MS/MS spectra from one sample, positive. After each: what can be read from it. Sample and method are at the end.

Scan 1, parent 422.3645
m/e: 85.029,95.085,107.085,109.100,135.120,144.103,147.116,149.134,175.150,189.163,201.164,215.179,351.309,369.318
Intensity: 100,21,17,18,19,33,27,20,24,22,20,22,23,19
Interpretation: Best ion formula, uncertain: C26H48NO3+. Likely class: Steroids and steroid derivatives. RT = 7.3 min.
Peak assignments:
- 215.179 C16H23+
- 201.164 C15H21+
- 189.163 C14H21+
- 147.116 C11H15+
- 109.100 C8H13+
- 107.085 C8H11+
- 95.085 C7H11+
- 85.029 C4H5O2+

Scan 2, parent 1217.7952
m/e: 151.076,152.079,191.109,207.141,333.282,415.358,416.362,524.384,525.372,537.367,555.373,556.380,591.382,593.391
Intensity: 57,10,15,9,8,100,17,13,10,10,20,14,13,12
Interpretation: Best ion formula, uncertain: C68H113O18+. This ion alone may not settle the call. RT = 7.4 min.
Peak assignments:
- 415.358 C28H47O2+
- 151.076 C9H11O2+

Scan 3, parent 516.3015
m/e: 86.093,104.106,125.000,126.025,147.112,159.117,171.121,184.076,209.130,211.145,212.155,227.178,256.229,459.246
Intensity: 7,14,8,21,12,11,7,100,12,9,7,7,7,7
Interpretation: Fragments with one fitting formula: 159.117 C12H15+, 147.112 C6H15N2O2+, 104.106 C5H14NO+. RT = 7.5 min

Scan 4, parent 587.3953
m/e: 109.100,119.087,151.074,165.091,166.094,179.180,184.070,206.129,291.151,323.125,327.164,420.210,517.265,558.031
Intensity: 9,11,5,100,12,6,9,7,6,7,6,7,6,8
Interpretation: Best ion formula, uncertain: C35H55O7+. RT = 7.6 min.
Peak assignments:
- 179.180 C13H23+
- 165.091 C10H13O2+

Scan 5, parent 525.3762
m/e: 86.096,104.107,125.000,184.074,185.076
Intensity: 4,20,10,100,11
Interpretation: Best ion formula, uncertain: C26H55NO7P+. Likely class: Glycerophospholipids. What was isolated is the M+1 isotope of that ion. RT = 7.6 min

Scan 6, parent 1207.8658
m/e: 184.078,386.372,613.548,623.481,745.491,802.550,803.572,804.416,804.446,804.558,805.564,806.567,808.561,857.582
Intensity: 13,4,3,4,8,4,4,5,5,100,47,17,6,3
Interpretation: Best ion formula, uncertain: C64H125N2O14P2+. This ion alone may not settle the call. RT = 8.6 min

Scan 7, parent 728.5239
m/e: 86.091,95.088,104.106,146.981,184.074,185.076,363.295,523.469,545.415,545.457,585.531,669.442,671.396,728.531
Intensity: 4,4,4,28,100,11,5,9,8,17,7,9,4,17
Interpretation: Best ion formula, uncertain: C38H76NNaO8P+. Likely class: Glycerophospholipids. RT = 8.8 min.
Peak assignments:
- 669.442 C35H67NaO8P+ (loss of C3H9N)
- 146.981 C2H5NaO4P+
- 104.106 C5H14NO+

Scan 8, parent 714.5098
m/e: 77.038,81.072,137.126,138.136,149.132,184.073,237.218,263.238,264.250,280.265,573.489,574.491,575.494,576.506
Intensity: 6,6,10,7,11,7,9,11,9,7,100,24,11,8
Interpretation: Best ion formula, uncertain: C39H73NO8P+. This scan alone may not settle the call. RT = 9.7 min.
Peak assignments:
- 573.489 C37H65O4+
- 280.265 C18H34NO+
- 263.238 C18H31O+
- 184.073 C5H15NO4P+
- 149.132 C11H17+
- 77.038 C6H5+

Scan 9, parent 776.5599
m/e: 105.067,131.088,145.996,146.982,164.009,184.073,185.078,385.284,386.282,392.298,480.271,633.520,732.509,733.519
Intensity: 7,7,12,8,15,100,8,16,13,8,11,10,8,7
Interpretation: Best ion formula, uncertain: C45H79NO7P+. Likely class: Glycerophospholipids. RT = 13.2 min.
Peak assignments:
- 733.519 C43H74O7P+ (loss of C2H5N)
- 385.284 C22H42O3P+
- 184.073 C5H15NO4P+
- 164.009 C4H7NO4P+

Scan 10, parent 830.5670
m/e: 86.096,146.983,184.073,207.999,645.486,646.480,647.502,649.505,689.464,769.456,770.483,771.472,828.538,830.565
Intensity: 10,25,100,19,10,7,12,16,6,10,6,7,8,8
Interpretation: Likely formula C48H82NO9P ([M+H-H2O]+, ion C48H81NO8P+). RT = 13.2 min.
Peak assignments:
- 830.565 precursor
- 207.999 C5H7NO6P+
- 184.073 C5H15NO4P+
- 146.983 C4H4O4P+
- 86.096 C5H12N+

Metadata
Organism: Mus musculus
MS platform: maXis
Preparation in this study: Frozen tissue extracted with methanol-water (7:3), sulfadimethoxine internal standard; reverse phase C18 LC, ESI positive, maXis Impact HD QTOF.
Material: gall bladder
Method: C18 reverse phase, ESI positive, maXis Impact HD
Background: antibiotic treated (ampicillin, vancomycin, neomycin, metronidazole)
Extract: methanol-water (7:3)
Health: healthy
Treatment: gavage of phenylalanocholic, leucocholic and tyrosocholic acid mix
Dataset: Antibiotic Mice All Tissue
